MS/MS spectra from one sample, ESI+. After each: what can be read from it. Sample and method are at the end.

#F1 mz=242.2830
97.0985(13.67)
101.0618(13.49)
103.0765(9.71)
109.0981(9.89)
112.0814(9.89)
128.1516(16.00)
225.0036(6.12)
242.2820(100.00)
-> Best ion formula, uncertain: C16H36N+. It comes off at 7.2 min.

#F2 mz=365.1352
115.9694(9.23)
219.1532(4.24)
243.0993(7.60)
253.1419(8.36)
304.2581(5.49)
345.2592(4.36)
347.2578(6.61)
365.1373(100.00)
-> Best ion formula, uncertain: C20H22NaO5+. Another ion of the same compound would help confirm this. It comes off at 7.2 min.

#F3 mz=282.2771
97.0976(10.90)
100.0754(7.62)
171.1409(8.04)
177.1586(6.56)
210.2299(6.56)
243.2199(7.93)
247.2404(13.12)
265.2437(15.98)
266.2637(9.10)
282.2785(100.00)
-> The ion is C18H36NO+. A better scan would help confirm this. It comes off at 7.2 min.

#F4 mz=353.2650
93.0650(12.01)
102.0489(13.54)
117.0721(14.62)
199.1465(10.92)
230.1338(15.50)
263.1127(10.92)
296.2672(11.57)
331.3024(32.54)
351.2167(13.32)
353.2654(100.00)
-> The ion is C19H38NaO4+. Another ion of the same compound would help confirm this. It comes off at 7.2 min.

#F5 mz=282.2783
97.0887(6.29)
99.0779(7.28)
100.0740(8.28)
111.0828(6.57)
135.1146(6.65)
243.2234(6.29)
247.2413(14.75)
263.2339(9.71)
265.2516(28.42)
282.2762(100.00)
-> Likely formula C18H35NO ([M+H]+, ion C18H36NO+). It comes off at 7.3 min.

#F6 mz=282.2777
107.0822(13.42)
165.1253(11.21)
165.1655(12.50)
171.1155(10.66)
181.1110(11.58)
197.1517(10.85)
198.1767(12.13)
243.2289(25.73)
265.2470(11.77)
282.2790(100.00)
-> The ion is C18H36NO+. A better scan would help confirm this. It comes off at 7.3 min.

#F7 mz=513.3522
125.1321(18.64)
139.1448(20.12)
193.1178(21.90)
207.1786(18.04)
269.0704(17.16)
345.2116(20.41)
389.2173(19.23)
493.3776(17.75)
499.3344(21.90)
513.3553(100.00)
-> Best ion formula, uncertain: C30H50NaO5+. A better scan would help confirm this. Some main peaks are unassigned, so the spectrum may be mixed. It comes off at 7.3 min.

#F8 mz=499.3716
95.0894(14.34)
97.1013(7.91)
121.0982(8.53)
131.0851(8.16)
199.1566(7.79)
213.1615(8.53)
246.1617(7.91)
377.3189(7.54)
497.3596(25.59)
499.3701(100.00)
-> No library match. Formula: undetermined. Low-mass fragments fit 131.0851 C10H11+, 97.1013 C7H13+. It comes off at 7.3 min.

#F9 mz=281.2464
97.0986(18.63)
111.1156(26.42) = C8H15+
123.1139(10.55)
147.1146(11.69)
169.1202(12.73)
179.1399(17.68)
225.1836(15.69) = C14H25O2+ (loss of C4H8)
245.2292(24.05)
263.2356(100.00) = C18H31O+ (loss of H2O)
281.2443(22.81) = C18H33O2+ (precursor)
-> The ion is C18H33O2+. Estimated probability 1.00. It comes off at 7.4 min.

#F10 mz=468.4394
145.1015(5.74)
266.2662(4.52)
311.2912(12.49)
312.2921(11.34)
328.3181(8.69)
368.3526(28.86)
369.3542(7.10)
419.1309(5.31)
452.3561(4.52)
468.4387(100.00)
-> Best ion formula, uncertain: C29H58NO3+. It comes off at 7.4 min.

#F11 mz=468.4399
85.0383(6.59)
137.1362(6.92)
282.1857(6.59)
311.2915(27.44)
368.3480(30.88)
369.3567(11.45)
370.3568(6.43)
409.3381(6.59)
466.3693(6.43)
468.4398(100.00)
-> Best ion formula, uncertain: C29H58NO3+. It comes off at 7.4 min.

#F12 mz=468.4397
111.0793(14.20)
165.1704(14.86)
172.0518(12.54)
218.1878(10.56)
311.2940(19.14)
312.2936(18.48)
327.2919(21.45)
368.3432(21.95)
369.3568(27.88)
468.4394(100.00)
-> Best ion formula, uncertain: C29H58NO3+. It comes off at 7.4 min.

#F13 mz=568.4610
133.0999(15.48) = C10H13+
225.1111(8.20) = C12H17O4+
241.1400(7.86)
242.1582(8.20)
293.1726(7.86) = C17H25O4+
311.2942(27.59) = C20H39O2+
368.3511(67.09) = C23H46NO2+
369.3531(23.90)
565.4099(12.59)
568.4553(100.00) = C33H62NO6+ (precursor)
-> Best ion formula, uncertain: C33H62NO6+. A better scan would help confirm this. Estimated probability 0.54. It comes off at 7.4 min.
Ranked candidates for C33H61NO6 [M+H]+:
- CCCCCCCCCCCCCCCCCC(=O)OCCN1C(C)(C)CC(OC(=O)CCC(=O)O)CC1(C)C (in silico) (0.10)
- other (0.90)

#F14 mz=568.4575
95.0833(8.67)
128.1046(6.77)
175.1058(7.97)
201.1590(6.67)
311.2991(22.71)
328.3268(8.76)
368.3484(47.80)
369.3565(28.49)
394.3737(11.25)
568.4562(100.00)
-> Best ion formula, uncertain: C33H62NO6+. A better scan would help confirm this. It comes off at 7.4 min.

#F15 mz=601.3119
259.0362(4.92)
315.0969(11.28)
427.3558(4.00) = C27H48NaO2+
471.1700(4.92)
499.2399(5.72) = C23H41NaO8P+
527.2280(3.62)
545.2390(4.53)
598.4062(3.70)
599.3772(4.72)
601.3094(100.00) = C28H51NaO10P+ (precursor)
-> Likely formula C28H51O10P ([M+Na]+, ion C28H51NaO10P+). A better scan would help confirm this. Estimated probability 0.78. It comes off at 7.5 min.

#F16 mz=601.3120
179.0614(2.63)
259.0312(6.11)
315.0971(12.89)
316.1018(3.25)
471.1703(2.55)
499.2418(3.03)
527.2385(3.80) = C24H41NaO9P+ (loss of C4H10O)
545.2436(3.41) = C24H43NaO10P+ (loss of C4H8)
599.4420(3.02)
601.3102(100.00) = C28H51NaO10P+ (precursor)
-> Likely formula C28H51O10P ([M+Na]+, ion C28H51NaO10P+). A better scan would help confirm this. Estimated probability 0.77. It comes off at 7.5 min.

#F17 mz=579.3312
180.9880(93.07) = C4H6O6P+
216.9897(19.80) = C7H6O6P+
234.9984(54.74) = C7H8O7P+
237.0538(29.25)
244.9847(36.87) = C8H6O7P+
262.9937(100.00) = C8H8O8P+
319.0550(21.28)
449.1900(28.56) = C20H34O9P+
505.2513(20.02) = C24H42O9P+ (loss of C4H10O)
579.3306(84.96) = C28H52O10P+ (precursor)
-> Likely formula C28H51O10P ([M+H]+, ion C28H52O10P+). Estimated probability 0.80. It comes off at 7.5 min.
Ranked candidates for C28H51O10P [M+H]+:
- CCCCOC(=O)CC(C(=O)OCCCC)P(=O)(OCCCC)C(CC(=O)OCCCC)C(=O)OCCCC (in silico) (0.18)
- other (0.82)

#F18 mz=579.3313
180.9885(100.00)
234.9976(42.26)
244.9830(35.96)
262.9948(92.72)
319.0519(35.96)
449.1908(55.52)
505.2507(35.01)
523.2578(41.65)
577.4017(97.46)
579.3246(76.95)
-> Best ion formula, uncertain: C28H52O10P+. A better scan would help confirm this. It comes off at 7.5 min.

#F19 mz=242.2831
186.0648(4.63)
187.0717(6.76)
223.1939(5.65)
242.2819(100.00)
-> Best ion formula, uncertain: C16H36N+. It comes off at 7.5 min.

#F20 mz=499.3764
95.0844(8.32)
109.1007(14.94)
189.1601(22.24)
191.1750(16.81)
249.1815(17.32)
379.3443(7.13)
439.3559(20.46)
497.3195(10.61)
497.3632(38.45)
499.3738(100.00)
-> Best ion formula, uncertain: C32H51O4+. A better scan would help confirm this. It comes off at 7.6 min.

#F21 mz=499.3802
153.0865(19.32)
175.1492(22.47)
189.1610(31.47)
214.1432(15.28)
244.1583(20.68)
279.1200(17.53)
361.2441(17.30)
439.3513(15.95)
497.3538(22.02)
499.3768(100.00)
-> Best ion formula, uncertain: C32H51O4+. A better scan would help confirm this. Some main peaks are unassigned, so the spectrum may be mixed. It comes off at 7.6 min.

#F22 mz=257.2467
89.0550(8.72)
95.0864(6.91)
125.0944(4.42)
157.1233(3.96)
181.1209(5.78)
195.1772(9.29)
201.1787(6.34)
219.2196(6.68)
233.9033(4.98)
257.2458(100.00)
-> Likely formula C16H32O2 ([M+H]+, ion C16H33O2+). It comes off at 7.6 min.

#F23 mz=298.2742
101.0570(5.51)
125.0938(3.92)
239.2365(51.27) = C16H31O+ (loss of C2H5NO)
240.2369(5.44)
257.2455(100.00) = C16H33O2+ (loss of C2H3N)
257.2990(5.08)
258.2509(20.24)
274.2759(4.16)
275.2592(17.43)
298.2702(5.20) = C18H36NO2+ (precursor)
-> Best ion formula, uncertain: C18H36NO2+. A better scan would help confirm this. Estimated probability 0.88. It comes off at 7.7 min.

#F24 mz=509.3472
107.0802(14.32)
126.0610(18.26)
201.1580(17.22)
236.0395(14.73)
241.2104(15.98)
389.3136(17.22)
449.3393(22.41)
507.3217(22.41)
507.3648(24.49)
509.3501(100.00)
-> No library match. Formula: undetermined. Low-mass fragments fit 107.0802 C3H11N2O2+. It comes off at 7.7 min.

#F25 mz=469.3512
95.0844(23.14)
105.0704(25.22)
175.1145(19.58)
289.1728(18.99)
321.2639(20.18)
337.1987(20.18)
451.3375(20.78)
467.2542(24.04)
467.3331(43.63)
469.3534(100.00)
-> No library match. Formula: undetermined. Low-mass fragments fit 105.0704 C8H9+. It comes off at 7.7 min.

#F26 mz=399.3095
97.0651(31.93) = C6H9O+
125.0582(100.00) = C7H9O2+
143.0697(84.23) = C7H11O3+
151.1494(12.28)
166.1640(12.63)
195.1411(13.85)
239.2353(35.08) = C16H31O+
240.2410(13.16)
382.3266(14.04)
399.3101(60.01) = C23H43O5+ (precursor)
-> Best ion formula, uncertain: C23H43O5+. Estimated probability 0.79. It comes off at 7.7 min.

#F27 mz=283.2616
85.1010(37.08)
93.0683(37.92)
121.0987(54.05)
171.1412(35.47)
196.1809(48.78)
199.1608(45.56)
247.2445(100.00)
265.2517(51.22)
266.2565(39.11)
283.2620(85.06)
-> Best ion formula, uncertain: C18H35O2+. Some main peaks are unassigned, so the spectrum may be mixed. It comes off at 7.7 min.

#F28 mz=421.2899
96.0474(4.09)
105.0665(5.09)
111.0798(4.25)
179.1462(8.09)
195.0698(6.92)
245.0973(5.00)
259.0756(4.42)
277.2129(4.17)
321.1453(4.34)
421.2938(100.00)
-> Best ion formula, uncertain: C23H42NaO5+. Another ion of the same compound would help confirm this. It comes off at 7.7 min.

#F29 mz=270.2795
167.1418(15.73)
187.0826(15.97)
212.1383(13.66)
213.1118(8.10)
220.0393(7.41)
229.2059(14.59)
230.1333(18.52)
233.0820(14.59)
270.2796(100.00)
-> Best ion formula, uncertain: C17H36NO+. A better scan would help confirm this. It comes off at 7.7 min.

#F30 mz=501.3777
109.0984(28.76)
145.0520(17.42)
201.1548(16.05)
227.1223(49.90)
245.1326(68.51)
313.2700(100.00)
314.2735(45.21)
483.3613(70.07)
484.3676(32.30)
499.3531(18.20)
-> Best ion formula, uncertain: C28H53O7+. Another ion of the same compound would help confirm this. Some main peaks are unassigned, so the spectrum may be mixed. It comes off at 7.7 min.

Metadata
Acquired on: maXis
Run details: run type: blank
Title: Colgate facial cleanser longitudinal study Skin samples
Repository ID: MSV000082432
